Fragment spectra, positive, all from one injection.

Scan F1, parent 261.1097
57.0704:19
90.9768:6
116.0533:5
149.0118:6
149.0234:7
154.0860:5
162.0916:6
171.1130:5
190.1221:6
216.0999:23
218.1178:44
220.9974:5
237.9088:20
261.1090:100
Ion formula C13H18NaO4+; adduct and structure open. This ion alone may not settle the call. Retention 20 s.

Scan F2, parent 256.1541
83.0858:6 [C6H11+ (loss of C7H11NO4)]
84.9597:7
87.0444:6 [C4H7O2+ (loss of C9H15NO2)]
89.0599:100 [C4H9O2+ (loss of C9H13NO2)]
97.1013:9 [C7H13+ (loss of C6H9NO4)]
133.0862:49 [C6H13O3+ (loss of C7H9NO)]
140.0682:33
149.0601:18
177.1118:14 [C8H17O4+ (loss of C5H5N)]
213.9231:8
232.9286:17
239.1493:57
250.9385:8
256.1542:15 [C13H22NO4+ (precursor)]
Tentative composition C13H22NO4+. This ion alone may not settle the call. Estimated probability 0.73. Retention 21 s.

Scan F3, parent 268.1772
73.0288:100 [C3H5O2+ (loss of C8H21NO4)]
81.0702:12 [C6H9+ (loss of C5H17NO6)]
89.0599:83 [C4H9O2+ (loss of C7H17NO4)]
107.0855:11 [C8H11+ (loss of C3H15NO6)]
124.0481:22
131.0018:12
133.0865:48 [C6H13O3+ (loss of C5H13NO3)]
149.0123:51
164.1074:40 [C10H14NO+ (loss of CH12O5)]
177.0073:84
192.1017:25
197.0118:10
208.0969:11
250.1070:28
Tentative composition C11H26NO6+. A better scan would help confirm this. Estimated probability 0.78. Retention 21 s.

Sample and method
Organism or sample type: Homo sapiens
Acquired on: Q Exactive
Study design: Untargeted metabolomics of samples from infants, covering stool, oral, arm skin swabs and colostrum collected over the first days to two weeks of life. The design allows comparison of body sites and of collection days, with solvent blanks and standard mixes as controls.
Run type: standard
Method: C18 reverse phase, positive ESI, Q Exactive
Extract: ethanol-water (9:1)
Keywords: SEED, untargeted metabolomics, fecal
